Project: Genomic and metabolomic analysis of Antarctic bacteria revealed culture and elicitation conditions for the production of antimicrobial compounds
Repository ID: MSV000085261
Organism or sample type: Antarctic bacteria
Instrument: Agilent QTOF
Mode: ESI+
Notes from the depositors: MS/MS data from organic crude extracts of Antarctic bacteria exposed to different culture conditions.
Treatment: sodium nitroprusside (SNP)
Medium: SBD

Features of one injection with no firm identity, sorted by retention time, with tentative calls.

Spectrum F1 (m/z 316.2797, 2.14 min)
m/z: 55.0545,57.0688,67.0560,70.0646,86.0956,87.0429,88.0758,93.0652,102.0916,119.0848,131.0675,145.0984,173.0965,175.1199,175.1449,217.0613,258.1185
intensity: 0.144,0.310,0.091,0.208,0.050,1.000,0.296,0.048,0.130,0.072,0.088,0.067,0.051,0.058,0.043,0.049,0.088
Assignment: Fragments with one fitting formula: 88.0758 C4H10NO+, 87.0429 C4H7O2+, 86.0956 C5H12N+, 70.0646 C4H8N+, 57.0688 C4H9+, 55.0545 C4H7+. Commonly read as 70.0646 (proline immonium), though other structures fit.

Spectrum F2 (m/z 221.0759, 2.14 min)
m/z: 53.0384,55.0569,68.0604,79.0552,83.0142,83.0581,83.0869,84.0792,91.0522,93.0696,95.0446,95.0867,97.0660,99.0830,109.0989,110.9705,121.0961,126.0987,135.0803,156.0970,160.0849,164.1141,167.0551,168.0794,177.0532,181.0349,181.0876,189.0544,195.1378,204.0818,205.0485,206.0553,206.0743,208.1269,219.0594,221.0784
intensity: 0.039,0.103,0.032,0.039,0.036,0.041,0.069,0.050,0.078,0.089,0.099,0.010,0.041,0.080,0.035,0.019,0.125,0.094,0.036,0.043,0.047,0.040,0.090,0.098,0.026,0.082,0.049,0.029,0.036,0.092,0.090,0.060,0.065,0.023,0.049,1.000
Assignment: Fragments with one fitting formula: 95.0867 C7H11+, 83.0869 C6H11+, 79.0552 C6H7+.

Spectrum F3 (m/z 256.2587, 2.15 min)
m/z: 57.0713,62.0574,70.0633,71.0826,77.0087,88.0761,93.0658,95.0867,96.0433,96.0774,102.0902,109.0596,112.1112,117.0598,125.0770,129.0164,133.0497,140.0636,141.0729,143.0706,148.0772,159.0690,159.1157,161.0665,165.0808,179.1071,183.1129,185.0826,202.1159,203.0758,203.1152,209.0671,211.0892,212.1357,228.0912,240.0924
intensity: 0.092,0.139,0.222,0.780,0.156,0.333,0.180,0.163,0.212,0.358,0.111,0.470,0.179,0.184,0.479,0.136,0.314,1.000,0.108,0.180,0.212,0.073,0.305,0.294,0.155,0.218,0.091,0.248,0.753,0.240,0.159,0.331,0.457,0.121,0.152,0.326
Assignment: Not annotated.

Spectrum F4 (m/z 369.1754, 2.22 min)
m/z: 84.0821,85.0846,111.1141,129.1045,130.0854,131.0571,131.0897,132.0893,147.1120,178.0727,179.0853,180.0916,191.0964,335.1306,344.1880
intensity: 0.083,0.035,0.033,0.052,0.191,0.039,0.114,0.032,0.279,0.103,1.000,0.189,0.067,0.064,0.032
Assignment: Ion formula C21H25N2O4+; adduct and structure open. Likely class: Fluorenes. A better scan would help confirm this. Estimated probability 0.98.
Chance of each structure for C21H24N2O4 [M+H]+: NC(CCCCNC(=O)OCC1c2ccccc2-c2ccccc21)C(=O)O 30%; Fmoc-Lys-OH, NCCCCC(NC(=O)OCC1c2ccccc2-c2ccccc21)C(=O)O 25%; other 45%
Peaks: 84.0821 C5H10N+; 130.0854 C6H12NO2+; 147.1120 C6H15N2O2+; 179.0853 C14H11+ (C7H14N2O4 lost)

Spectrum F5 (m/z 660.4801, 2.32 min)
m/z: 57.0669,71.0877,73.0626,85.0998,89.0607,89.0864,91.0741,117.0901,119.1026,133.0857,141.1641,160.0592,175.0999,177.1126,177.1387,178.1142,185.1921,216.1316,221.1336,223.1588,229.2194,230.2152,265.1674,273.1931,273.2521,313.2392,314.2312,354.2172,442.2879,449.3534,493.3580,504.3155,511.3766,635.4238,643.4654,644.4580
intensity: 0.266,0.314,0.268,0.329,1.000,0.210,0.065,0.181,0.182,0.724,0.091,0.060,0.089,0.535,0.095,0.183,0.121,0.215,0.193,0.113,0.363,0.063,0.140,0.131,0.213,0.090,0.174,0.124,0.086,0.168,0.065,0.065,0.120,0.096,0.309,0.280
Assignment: Best ion formula, uncertain: C32H70NO12+. A better scan would help confirm this. Estimated probability 0.72.
Peaks: 85.0998 C6H13+; 89.0607 C4H9O2+; 91.0741 C4H11O2+; 117.0901 C6H13O2+; 133.0857 C6H13O3+; 141.1641 C10H21+; 160.0592 C6H10NO4+; 177.1126 C8H17O4+; 221.1336 C17H17+; 314.2312 C17H32NO4+; 643.4654 C32H67O12+ (NH3 lost); 644.4580 C31H66NO12+ (CH4 lost)

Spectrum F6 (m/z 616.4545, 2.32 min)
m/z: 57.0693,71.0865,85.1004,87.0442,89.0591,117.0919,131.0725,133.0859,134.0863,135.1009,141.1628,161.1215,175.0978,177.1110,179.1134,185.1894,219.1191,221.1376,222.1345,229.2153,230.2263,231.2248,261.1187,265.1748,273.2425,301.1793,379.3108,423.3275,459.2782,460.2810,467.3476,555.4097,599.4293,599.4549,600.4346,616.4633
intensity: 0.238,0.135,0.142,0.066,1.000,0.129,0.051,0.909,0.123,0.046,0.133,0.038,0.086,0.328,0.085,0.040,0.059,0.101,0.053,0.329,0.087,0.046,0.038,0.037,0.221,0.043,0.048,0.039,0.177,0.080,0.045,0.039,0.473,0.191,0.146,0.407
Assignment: Likely formula C30H62O11 ([M+NH4]+, ion C30H66NO11+). Likely class: Organooxygen compounds. A better scan would help confirm this. Estimated probability 0.87.
Chance of each structure for C30H62O11 [M+NH4]+: CCCCCCCCCCOCCOCCOCCOCCOCCOCCOCCOCCOCCOCCO 39%; other 61%
Peaks: 57.0693 C4H9+; 71.0865 C5H11+; 85.1004 C6H13+; 87.0442 C4H7O2+; 89.0591 C4H9O2+; 117.0919 C6H13O2+; 133.0859 C6H13O3+; 135.1009 C6H15O3+; 141.1628 C10H21+; 177.1110 C8H17O4+; 185.1894 C12H25O+; 221.1376 C10H21O5+; 222.1345 C9H20NO5+; 229.2153 C14H29O2+; 273.2425 C16H33O3+; 301.1793 C19H25O3+; 459.2782 C20H43O11+ (C10H23N lost); 599.4293 C30H63O11+ (NH3 lost); 616.4633 precursor

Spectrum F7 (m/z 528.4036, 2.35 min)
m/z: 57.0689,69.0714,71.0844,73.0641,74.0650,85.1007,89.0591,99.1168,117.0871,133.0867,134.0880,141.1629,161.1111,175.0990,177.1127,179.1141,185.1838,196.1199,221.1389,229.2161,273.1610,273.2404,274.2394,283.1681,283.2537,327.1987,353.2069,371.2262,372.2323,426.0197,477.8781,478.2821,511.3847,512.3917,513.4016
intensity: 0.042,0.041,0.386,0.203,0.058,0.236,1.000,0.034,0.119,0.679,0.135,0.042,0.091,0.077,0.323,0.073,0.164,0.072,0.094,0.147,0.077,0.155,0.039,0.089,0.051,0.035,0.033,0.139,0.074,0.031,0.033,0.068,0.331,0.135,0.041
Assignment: Tentatively CCCCCCCCCCOCCOCCOCCOCCOCCOCCOCCOCCO or a related isomer (C26H54O9, [M+NH4]+). Likely class: Organooxygen compounds. Estimated probability 0.68.
Chance of each structure for C26H54O9 [M+NH4]+: CCCCCCCCCCOCCOCCOCCOCCOCCOCCOCCOCCO 68%; other 32%
Peaks: 57.0689 C4H9+; 71.0844 C5H11+; 73.0641 C4H9O+; 85.1007 C6H13+; 89.0591 C4H9O2+; 133.0867 C6H13O3+; 141.1629 C10H21+; 177.1127 C8H17O4+; 221.1389 C10H21O5+; 229.2161 C14H29O2+; 273.2404 C16H33O3+; 371.2262 C16H35O9+ (C10H23N lost); 511.3847 C26H55O9+ (NH3 lost)

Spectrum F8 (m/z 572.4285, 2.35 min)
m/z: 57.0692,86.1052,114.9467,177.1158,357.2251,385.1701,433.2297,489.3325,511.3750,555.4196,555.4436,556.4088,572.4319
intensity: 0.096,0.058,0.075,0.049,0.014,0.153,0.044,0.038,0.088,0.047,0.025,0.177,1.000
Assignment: Best ion formula, uncertain: C28H62NO10+. A better scan would help confirm this.

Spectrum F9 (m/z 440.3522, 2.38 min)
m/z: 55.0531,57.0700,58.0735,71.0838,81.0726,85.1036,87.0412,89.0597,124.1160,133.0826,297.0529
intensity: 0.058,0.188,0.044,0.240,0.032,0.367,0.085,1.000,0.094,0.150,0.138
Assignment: Likely formula C22H46O7 ([M+NH4]+, ion C22H50NO7+). Likely class: Organooxygen compounds. A better scan would help confirm this. Estimated probability 0.92.
Chance of each structure for C22H46O7 [M+NH4]+: CCCCCCCCCCOCCOCCOCCOCCOCCOCCO 41%; CC(C)CCCCCCCOCCOCCOCCOCCOCCOCCO 5%; other 54%
Peaks: 55.0531 C4H7+; 57.0700 C4H9+; 71.0838 C5H11+; 89.0597 C4H9O2+

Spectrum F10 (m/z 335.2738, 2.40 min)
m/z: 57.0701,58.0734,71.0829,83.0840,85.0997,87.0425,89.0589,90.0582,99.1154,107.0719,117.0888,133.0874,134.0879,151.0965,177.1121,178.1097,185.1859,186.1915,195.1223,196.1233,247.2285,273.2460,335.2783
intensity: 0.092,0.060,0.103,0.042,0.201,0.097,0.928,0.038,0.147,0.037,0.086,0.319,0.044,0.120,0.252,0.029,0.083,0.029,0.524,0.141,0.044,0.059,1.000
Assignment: Tentatively 2-[2-[2-(2-decoxyethoxy)ethoxy]ethoxy]ethanol, CCCCCCCCCCOCCOCCOCCOCCO or a related isomer (C18H38O5, [M+H]+). Likely class: Organooxygen compounds. Estimated probability 0.54.
Chance of each structure for C18H38O5 [M+H]+: 2-[2-[2-(2-decoxyethoxy)ethoxy]ethoxy]ethanol, CCCCCCCCCCOCCOCCOCCOCCO 54%; 2-[2-[2-[2-(3-methylnonoxy)ethoxy]ethoxy]ethoxy]ethanol, CCCCCCC(C)CCOCCOCCOCCOCCO 6%; 2-[2-[2-[2-(2-methylnonoxy)ethoxy]ethoxy]ethoxy]ethanol, CCCCCCCC(C)COCCOCCOCCOCCO 3%; other 37%
Peaks: 57.0701 C4H9+; 83.0840 C6H11+; 85.0997 C6H13+; 87.0425 C4H7O2+; 99.1154 C7H15+; 151.0965 C6H15O4+ (C12H24O lost); 195.1223 C8H19O5+ (C10H20 lost); 335.2783 precursor

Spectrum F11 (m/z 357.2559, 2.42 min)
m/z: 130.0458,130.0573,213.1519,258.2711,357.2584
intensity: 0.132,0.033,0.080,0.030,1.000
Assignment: Ion formula C18H38NaO5+; adduct and structure open. Another ion of the same compound would help confirm this.

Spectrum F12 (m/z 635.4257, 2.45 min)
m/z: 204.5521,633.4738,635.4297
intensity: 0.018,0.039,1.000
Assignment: Ion formula C31H64NaO11+; adduct and structure open. Another ion of the same compound would help confirm this.

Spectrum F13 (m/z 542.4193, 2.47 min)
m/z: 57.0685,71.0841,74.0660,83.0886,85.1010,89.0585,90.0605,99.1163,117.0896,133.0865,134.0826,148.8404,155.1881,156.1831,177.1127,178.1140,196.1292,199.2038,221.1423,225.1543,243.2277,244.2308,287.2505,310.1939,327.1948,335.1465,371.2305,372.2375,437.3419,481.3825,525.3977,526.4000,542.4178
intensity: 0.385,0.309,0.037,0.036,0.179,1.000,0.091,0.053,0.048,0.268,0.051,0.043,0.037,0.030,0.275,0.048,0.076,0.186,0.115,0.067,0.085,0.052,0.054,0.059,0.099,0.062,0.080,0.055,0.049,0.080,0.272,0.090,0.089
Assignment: Tentatively CCCCCCCCCCCOCCOCCOCCOCCOCCOCCOCCOCCO or a related isomer (C27H56O9, [M+NH4]+). Likely class: Organooxygen compounds. Estimated probability 0.56.
Chance of each structure for C27H56O9 [M+NH4]+: CCCCCCCCCCCOCCOCCOCCOCCOCCOCCOCCOCCO 56%; other 44%
Peaks: 57.0685 C4H9+; 71.0841 C5H11+; 85.1010 C6H13+; 89.0585 C4H9O2+; 99.1163 C7H15+; 117.0896 C6H13O2+; 133.0865 C6H13O3+; 177.1127 C8H17O4+; 199.2038 C13H27O+; 437.3419 C23H49O7+ (C4H11NO2 lost); 525.3977 C27H57O9+ (NH3 lost)

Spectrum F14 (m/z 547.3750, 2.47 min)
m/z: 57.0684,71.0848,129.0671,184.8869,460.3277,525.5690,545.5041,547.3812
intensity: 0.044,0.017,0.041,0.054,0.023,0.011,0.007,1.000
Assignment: Ion formula C27H56NaO9+; adduct and structure open. Likely class: Organooxygen compounds. Another ion of the same compound would help confirm this. Estimated probability 0.97.
Peaks: 57.0684 C4H9+; 71.0848 C5H11+; 547.3812 precursor

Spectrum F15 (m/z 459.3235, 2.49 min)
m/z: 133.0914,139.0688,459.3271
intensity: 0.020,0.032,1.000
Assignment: Ion formula C23H48NaO7+; adduct and structure open. Another ion of the same compound would help confirm this.

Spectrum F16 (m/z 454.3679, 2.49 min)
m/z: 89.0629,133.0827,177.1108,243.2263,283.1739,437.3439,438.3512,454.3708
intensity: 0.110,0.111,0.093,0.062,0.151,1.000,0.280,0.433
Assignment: Likely formula C23H48O7 ([M+NH4]+, ion C23H52NO7+). Likely class: Organooxygen compounds. A better scan would help confirm this. Estimated probability 0.90.
Chance of each structure for C23H48O7 [M+NH4]+: CCCCCCCCCCCOCCOCCOCCOCCOCCOCCO 17%; other 83%
Peaks: 177.1108 C8H17O4+; 283.1739 C12H27O7+ (C11H25N lost); 437.3439 C23H49O7+ (NH3 lost); 454.3708 precursor
